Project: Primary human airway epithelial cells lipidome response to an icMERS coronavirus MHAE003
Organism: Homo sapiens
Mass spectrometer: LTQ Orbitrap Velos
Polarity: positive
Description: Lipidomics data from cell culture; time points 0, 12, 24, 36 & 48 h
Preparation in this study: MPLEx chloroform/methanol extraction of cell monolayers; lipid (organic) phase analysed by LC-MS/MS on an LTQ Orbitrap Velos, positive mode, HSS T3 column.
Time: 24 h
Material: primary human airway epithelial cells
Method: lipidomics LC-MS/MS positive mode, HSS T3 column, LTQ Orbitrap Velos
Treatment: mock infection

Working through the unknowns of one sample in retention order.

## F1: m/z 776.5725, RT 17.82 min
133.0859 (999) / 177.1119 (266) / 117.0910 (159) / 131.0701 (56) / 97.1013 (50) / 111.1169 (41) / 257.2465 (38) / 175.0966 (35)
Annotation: Tentatively CCCCCCCCCCCCOCCOCCOCCOCCOCCOCCOCCOCCOCCOCCOCCOCCOCCO or a related isomer (C38H78O14, [M+NH4]+). Class: Organooxygen compounds.
Peaks:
- 177.1119 C8H17O4+
- 133.0859 C6H13O3+
- 131.0701 C6H11O3+
- 117.0910 C6H13O2+
- 111.1169 C8H15+
- 97.1013 C7H13+
Candidates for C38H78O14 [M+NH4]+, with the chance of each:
- CCCCCCCCCCCCOCCOCCOCCOCCOCCOCCOCCOCCOCCOCCOCCOCCOCCO (0.57)
- something else (0.43)

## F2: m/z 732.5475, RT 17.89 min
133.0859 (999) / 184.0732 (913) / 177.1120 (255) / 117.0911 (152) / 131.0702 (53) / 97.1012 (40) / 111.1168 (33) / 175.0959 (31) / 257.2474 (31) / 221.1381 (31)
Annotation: Tentative formulas, best first: C40H79NO8P+, score 0.24.

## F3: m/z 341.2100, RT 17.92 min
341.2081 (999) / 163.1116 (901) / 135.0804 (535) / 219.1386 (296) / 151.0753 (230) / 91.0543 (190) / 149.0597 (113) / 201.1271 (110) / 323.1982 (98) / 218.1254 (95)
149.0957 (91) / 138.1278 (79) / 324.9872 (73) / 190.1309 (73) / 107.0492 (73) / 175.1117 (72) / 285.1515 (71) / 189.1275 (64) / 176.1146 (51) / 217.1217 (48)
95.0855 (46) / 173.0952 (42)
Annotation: Tentative formulas, best first: C22H29O3+, score 0.90. Assuming C22H29O3+: main product ions: 219.1386 C14H19O2+, 217.1217 C14H17O2+, 201.1271 C14H17O+, 189.1275 C13H17O+, 175.1117 C12H15O+, 173.0952 C12H13O+, 163.1116 C11H15O+, 151.0753 C9H11O2+, 149.0957 C10H13O+, 149.0597 C9H9O2+, 135.0804 C9H11O+, 107.0492 C7H7O+, 95.0855 C7H11+, 91.0543 C7H7+.

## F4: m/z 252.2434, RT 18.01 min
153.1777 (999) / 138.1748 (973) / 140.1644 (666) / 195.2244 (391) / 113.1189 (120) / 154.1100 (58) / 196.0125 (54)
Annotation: Ion formula C15H30N3+; adduct and structure open. A better scan would help confirm this. Some main peaks are unassigned, so the spectrum may be mixed.

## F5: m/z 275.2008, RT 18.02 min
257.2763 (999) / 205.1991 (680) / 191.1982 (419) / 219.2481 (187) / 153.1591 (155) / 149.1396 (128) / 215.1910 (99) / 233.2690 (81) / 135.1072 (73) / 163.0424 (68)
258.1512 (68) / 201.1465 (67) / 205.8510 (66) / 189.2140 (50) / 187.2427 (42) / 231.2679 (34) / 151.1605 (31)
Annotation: Best ion formula, uncertain: C18H27O2+. A better scan would help confirm this. Some main peaks are unassigned, so the spectrum may be mixed.

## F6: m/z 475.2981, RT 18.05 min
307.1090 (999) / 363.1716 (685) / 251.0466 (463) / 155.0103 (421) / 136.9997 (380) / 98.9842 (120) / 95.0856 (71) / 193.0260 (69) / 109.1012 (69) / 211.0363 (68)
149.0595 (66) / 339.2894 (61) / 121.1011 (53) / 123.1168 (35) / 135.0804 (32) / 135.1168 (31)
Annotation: [M+H]+ of C28H43O4P; best candidate, uncertain: bis(2,4-ditert-butylphenyl) hydrogen phosphate, CC(C)(C)c1ccc(OP(=O)(O)Oc2ccc(C(C)(C)C)cc2C(C)(C)C)c(C(C)(C)C)c1. Class: Organic phosphoric acids and derivatives. A better scan would help confirm this.
Peaks:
- 363.1716 C20H28O4P+
- 307.1090 C16H20O4P+
- 251.0466 C12H12O4P+
- 136.9997 C3H6O4P+
- 121.1011 C9H13+
- 109.1012 C8H13+
- 98.9842 H4O4P+
- 95.0856 C7H11+
Candidates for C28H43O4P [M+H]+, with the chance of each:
- bis(2,4-ditert-butylphenyl) hydrogen phosphate, CC(C)(C)c1ccc(OP(=O)(O)Oc2ccc(C(C)(C)C)cc2C(C)(C)C)c(C(C)(C)C)c1 (0.51)
- something else (0.49)

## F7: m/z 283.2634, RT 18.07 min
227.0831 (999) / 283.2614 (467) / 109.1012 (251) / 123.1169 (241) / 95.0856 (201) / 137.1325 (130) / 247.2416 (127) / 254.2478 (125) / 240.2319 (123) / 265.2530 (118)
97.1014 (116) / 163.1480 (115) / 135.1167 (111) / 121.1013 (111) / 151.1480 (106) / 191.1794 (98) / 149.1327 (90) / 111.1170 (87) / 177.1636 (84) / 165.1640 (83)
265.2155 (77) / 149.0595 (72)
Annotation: Ion C18H35O2+, likely [M+H]+ of C18H34O2; structure open.
Peaks:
- 283.2614 C18H35O2+ precursor
- 265.2530 C18H33O+ (loss of H2O)
- 247.2416 C18H31+ (loss of 2 H2O)
- 165.1640 C12H21+
- 151.1480 C11H19+
- 149.1327 C11H17+
- 137.1325 C10H17+
- 135.1167 C10H15+
- 123.1169 C9H15+
- 121.1013 C9H13+
- 111.1170 C8H15+
- 109.1012 C8H13+
- 97.1014 C7H13+
- 95.0856 C7H11+

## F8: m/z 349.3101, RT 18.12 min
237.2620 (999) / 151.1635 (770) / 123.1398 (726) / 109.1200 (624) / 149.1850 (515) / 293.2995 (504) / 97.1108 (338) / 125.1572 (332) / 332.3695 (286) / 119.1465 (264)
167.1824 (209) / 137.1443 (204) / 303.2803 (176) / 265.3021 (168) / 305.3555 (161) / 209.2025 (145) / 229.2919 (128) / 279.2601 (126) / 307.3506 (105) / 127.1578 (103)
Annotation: Ion formula C23H41O2+; adduct and structure open. A better scan would help confirm this. Some main peaks are unassigned, so the spectrum may be mixed.

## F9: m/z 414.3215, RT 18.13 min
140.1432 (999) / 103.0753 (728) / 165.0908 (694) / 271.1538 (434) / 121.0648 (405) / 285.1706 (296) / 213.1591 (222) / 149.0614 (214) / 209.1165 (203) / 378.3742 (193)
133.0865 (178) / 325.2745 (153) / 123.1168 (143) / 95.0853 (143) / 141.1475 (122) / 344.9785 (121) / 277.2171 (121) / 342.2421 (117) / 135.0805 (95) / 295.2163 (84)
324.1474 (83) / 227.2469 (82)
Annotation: Best ion formula, uncertain: C23H44NO5+. A better scan would help confirm this.
Peaks:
- 325.2745 C20H37O3+ (loss of C3H7NO2)
- 285.1706 C15H25O5+
- 271.1538 C14H23O5+
- 209.1165 C12H17O3+
- 165.0908 C10H13O2+
- 140.1432 C9H18N+
- 135.0805 C9H11O+
- 123.1168 C9H15+
- 121.0648 C8H9O+
- 103.0753 C5H11O2+
- 95.0853 C7H11+

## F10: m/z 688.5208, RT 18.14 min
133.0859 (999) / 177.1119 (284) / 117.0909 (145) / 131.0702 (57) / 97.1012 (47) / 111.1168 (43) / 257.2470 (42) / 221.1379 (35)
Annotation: Tentatively CCCCCCCCCCCCOCCOCCOCCOCCOCCOCCOCCOCCOCCOCCOCCO or a related isomer (C34H70O12, [M+NH4]+). Class: Organooxygen compounds.
Peaks:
- 257.2470 C16H33O2+
- 177.1119 C8H17O4+
- 133.0859 C6H13O3+
- 131.0702 C6H11O3+
- 117.0909 C6H13O2+
- 111.1168 C8H15+
- 97.1012 C7H13+
Candidates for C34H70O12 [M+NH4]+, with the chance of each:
- CCCCCCCCCCCCOCCOCCOCCOCCOCCOCCOCCOCCOCCOCCOCCO (0.69)
- something else (0.31)

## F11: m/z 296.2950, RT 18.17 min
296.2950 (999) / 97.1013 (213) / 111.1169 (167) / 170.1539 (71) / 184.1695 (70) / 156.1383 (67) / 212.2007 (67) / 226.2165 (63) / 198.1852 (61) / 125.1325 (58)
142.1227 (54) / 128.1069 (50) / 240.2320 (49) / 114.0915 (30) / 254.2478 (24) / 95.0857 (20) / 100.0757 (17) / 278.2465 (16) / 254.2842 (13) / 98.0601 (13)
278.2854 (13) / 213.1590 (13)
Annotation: Ion C19H38NO+, likely [M+H]+ of C19H37NO; structure open.
Peaks:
- 296.2950 C19H38NO+ precursor
- 278.2854 C19H36N+ (loss of H2O)
- 254.2842 C17H36N+ (loss of C2H2O)
- 254.2478 C16H32NO+ (loss of C3H6)
- 240.2320 C15H30NO+ (loss of C4H8)
- 226.2165 C14H28NO+ (loss of C5H10)
- 212.2007 C13H26NO+ (loss of C6H12)
- 198.1852 C12H24NO+ (loss of C7H14)
- 184.1695 C11H22NO+
- 170.1539 C10H20NO+
- 156.1383 C9H18NO+
- 142.1227 C8H16NO+
- 128.1069 C7H14NO+
- 125.1325 C9H17+
- 114.0915 C6H12NO+
- 111.1169 C8H15+
- 100.0757 C5H10NO+
- 98.0601 C5H8NO+
- 97.1013 C7H13+
- 95.0857 C7H11+

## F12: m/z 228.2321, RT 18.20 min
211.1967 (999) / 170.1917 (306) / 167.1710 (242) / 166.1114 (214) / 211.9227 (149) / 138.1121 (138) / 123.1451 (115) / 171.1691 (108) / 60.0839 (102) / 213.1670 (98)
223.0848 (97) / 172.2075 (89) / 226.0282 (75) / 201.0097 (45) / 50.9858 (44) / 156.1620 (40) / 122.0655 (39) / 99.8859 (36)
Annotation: Best ion formula, uncertain: C14H30NO+. A better scan would help confirm this. Some main peaks are unassigned, so the spectrum may be mixed.

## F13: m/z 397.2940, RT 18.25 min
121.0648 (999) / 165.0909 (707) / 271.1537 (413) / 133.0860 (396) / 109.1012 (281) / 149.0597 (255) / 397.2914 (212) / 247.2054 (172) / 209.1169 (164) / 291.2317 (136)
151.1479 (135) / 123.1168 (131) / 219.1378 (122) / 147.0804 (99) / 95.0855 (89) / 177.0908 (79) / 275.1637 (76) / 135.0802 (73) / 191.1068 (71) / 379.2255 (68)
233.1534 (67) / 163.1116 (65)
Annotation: Tentatively nonoxynol 4, CCCCCCCCCc1ccc(OCCOCCOCCOCCO)cc1 or a related isomer (C23H40O5, [M+H]+).
Peaks:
- 397.2914 C23H41O5+ precursor
- 291.2317 C19H31O2+
- 271.1537 C14H23O5+
- 247.2054 C17H27O+
- 209.1169 C12H17O3+
- 191.1068 C12H15O2+
- 177.0908 C11H13O2+
- 165.0909 C10H13O2+
- 163.1116 C11H15O+
- 151.1479 C11H19+
- 149.0597 C9H9O2+
- 147.0804 C10H11O+
- 135.0802 C9H11O+
- 123.1168 C9H15+
- 121.0648 C8H9O+
- 109.1012 C8H13+
- 95.0855 C7H11+
Candidates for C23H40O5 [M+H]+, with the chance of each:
- nonoxynol 4, CCCCCCCCCc1ccc(OCCOCCOCCOCCO)cc1 (0.09)
- CCCCCCC(C)(C)c1ccc(OCCOCCOCCOCCO)cc1 (0.06)
- something else (0.85)

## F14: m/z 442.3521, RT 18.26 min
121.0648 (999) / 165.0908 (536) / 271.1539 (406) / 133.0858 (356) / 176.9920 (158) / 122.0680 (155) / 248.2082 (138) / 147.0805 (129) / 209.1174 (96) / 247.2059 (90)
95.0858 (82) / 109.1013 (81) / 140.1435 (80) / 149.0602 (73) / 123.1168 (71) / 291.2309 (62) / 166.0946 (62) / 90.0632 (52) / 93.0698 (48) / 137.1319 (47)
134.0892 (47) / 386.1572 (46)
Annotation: Ion C25H48NO5+, likely [M+NH4]+ of C25H44O5; structure open.
Peaks:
- 271.1539 C14H23O5+
- 209.1174 C12H17O3+
- 165.0908 C10H13O2+
- 149.0602 C9H9O2+
- 147.0805 C10H11O+
- 137.1319 C10H17+
- 123.1168 C9H15+
- 121.0648 C8H9O+
- 109.1013 C8H13+
- 95.0858 C7H11+
- 93.0698 C7H9+

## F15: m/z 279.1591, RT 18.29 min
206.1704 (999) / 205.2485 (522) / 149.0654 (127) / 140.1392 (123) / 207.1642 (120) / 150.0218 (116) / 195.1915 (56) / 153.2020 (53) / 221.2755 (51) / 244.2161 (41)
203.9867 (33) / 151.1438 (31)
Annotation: Ion formula C16H23O4+; adduct and structure open. A better scan would help confirm this. Some main peaks are unassigned, so the spectrum may be mixed.

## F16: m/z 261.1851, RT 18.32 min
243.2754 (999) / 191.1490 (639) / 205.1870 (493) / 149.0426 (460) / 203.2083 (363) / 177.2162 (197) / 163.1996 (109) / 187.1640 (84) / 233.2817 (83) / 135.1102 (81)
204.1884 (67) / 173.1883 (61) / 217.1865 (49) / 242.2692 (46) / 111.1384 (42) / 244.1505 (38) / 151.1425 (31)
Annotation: Best ion formula, uncertain: C17H25O2+. A better scan would help confirm this. Some main peaks are unassigned, so the spectrum may be mixed.

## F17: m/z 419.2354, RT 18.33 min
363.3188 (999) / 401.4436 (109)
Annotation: Ion formula C24H36O4P+; adduct and structure open. A better scan would help confirm this. Some main peaks are unassigned, so the spectrum may be mixed.

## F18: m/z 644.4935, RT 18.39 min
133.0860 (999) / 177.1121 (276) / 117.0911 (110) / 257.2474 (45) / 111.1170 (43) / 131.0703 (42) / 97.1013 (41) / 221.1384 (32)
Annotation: Tentatively CCCCCCCCCCCCOCCOCCOCCOCCOCCOCCOCCOCCOCCOCCO or a related isomer (C32H66O11, [M+NH4]+). Class: Organooxygen compounds.
Peaks:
- 257.2474 C16H33O2+
- 177.1121 C8H17O4+
- 133.0860 C6H13O3+
- 131.0703 C6H11O3+
- 117.0911 C6H13O2+
- 111.1170 C8H15+
- 97.1013 C7H13+
Candidates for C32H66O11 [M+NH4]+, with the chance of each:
- CCCCCCCCCCCCOCCOCCOCCOCCOCCOCCOCCOCCOCCOCCO (0.70)
- something else (0.30)

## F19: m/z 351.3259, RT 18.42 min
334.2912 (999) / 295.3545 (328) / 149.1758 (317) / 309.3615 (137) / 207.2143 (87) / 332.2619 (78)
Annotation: Best ion formula, uncertain: C23H43O2+. A better scan would help confirm this.

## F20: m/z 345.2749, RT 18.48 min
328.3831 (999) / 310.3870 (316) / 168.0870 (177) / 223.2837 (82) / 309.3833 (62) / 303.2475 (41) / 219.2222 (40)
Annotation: Best ion formula, uncertain: C21H38NaO2+. This ion alone may not settle the call. Some main peaks are unassigned, so the spectrum may be mixed.

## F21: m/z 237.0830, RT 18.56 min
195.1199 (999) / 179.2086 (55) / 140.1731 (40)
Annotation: Reads as calcium adduct ion (CaC8H21O3S+). A better scan would help confirm this.

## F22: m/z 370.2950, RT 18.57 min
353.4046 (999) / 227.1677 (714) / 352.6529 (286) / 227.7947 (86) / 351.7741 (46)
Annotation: Best ion formula, uncertain: C21H40NO4+. Some main peaks are unassigned, so the spectrum may be mixed.
